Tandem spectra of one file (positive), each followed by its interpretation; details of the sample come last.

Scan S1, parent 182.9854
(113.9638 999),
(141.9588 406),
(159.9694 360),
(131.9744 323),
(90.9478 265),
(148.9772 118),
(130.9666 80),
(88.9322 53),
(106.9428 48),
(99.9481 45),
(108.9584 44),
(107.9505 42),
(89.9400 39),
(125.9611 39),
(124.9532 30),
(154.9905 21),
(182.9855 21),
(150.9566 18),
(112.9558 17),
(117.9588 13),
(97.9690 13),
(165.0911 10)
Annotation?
Reads as inorganic or metal-containing ion. (p = 0.80). RT = 31 s

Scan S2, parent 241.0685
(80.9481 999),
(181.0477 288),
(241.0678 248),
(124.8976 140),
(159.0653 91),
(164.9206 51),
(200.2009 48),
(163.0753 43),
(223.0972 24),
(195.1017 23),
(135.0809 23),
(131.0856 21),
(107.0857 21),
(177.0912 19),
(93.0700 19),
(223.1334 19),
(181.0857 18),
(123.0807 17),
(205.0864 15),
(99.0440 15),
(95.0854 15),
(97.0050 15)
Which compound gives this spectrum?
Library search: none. No confident formula. Low-mass fragments fit 159.0653 C7H11O4+. RT = 36 s

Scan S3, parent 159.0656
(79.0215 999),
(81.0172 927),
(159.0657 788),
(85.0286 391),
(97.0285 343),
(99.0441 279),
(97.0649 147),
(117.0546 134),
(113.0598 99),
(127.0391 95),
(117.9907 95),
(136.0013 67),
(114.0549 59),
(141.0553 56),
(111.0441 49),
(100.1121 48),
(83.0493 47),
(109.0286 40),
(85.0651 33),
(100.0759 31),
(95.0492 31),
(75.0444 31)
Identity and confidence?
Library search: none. No confident formula. Low-mass fragments fit 141.0553 C7H9O3+, 127.0391 C6H7O3+, 117.0546 C5H9O3+, 114.0549 C5H8NO2+, 113.0598 C6H9O2+, 99.0441 C5H7O2+, 97.0649 C6H9O+, 97.0285 C5H5O2+, 85.0286 C4H5O2+. RT = 38 s

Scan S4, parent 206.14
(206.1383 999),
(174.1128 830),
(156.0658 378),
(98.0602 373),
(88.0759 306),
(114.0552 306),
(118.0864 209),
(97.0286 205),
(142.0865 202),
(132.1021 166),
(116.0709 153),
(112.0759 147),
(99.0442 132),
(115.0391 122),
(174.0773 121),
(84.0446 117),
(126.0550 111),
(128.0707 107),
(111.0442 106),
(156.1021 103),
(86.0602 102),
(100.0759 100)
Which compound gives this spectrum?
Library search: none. No confident formula. Low-mass fragments fit 174.1128 C8H16NO3+, 132.1021 C6H14NO2+, 118.0864 C5H12NO2+, 116.0709 C5H10NO2+, 100.0759 C5H10NO+, 88.0759 C4H10NO+, 86.0602 C4H8NO+. RT = 39 s

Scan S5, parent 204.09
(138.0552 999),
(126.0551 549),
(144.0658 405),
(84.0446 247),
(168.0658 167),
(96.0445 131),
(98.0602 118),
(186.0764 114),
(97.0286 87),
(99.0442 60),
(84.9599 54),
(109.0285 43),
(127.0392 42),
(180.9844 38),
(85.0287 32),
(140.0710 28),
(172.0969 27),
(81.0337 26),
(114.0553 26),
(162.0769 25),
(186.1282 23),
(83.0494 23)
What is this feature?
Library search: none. No confident formula. Low-mass fragments fit 138.0552 C7H8NO2+, 98.0602 C5H8NO+, 96.0445 C5H6NO+, 84.0446 C4H6NO+. Commonly read as 84.0446 (glutamate or glutamine fragment), though other structures fit. RT = 40 s

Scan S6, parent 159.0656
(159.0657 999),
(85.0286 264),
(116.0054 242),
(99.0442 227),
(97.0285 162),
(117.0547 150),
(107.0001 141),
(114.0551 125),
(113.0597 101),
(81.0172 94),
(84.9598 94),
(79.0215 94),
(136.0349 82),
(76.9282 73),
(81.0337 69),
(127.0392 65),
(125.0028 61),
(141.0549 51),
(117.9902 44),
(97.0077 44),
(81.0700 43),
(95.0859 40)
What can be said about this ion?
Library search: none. No confident formula. Low-mass fragments fit 141.0549 C7H9O3+, 127.0392 C6H7O3+, 117.0547 C5H9O3+, 114.0551 C5H8NO2+, 113.0597 C6H9O2+, 99.0442 C5H7O2+, 97.0285 C5H5O2+, 85.0286 C4H5O2+, 81.0700 C6H9+, 81.0337 C5H5O+. RT = 43 s

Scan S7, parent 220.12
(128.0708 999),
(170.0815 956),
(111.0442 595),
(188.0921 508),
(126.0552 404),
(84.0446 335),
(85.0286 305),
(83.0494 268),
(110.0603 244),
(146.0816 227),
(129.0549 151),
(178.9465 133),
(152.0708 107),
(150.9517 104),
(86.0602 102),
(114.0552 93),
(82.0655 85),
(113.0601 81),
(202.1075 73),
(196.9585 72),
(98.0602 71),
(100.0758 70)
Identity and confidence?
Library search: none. No confident formula. Low-mass fragments fit 152.0708 C8H10NO2+, 146.0816 C6H12NO3+, 129.0549 C6H9O3+, 128.0708 C6H10NO2+, 114.0552 C5H8NO2+, 113.0601 C6H9O2+, 100.0758 C5H10NO+, 98.0602 C5H8NO+, 86.0602 C4H8NO+, 85.0286 C4H5O2+, 84.0446 C4H6NO+, 83.0494 C5H7O+, 82.0655 C5H8N+. Commonly read as 84.0446 (glutamate or glutamine fragment), though other structures fit. RT = 44 s

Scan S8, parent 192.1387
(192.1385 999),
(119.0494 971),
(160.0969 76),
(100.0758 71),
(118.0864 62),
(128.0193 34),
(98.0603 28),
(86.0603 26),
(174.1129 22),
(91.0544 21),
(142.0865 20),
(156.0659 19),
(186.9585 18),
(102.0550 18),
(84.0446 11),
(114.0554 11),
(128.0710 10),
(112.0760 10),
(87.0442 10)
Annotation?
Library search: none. No confident formula. Low-mass fragments fit 100.0758 C5H10NO+. RT = 46 s

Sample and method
Source given for the study: environmental samples
Mass spectrometer: Q Exactive
Setting: coral reef, Moorea
Material: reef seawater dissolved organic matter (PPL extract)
Extract: solid-phase extraction (PPL)
Project: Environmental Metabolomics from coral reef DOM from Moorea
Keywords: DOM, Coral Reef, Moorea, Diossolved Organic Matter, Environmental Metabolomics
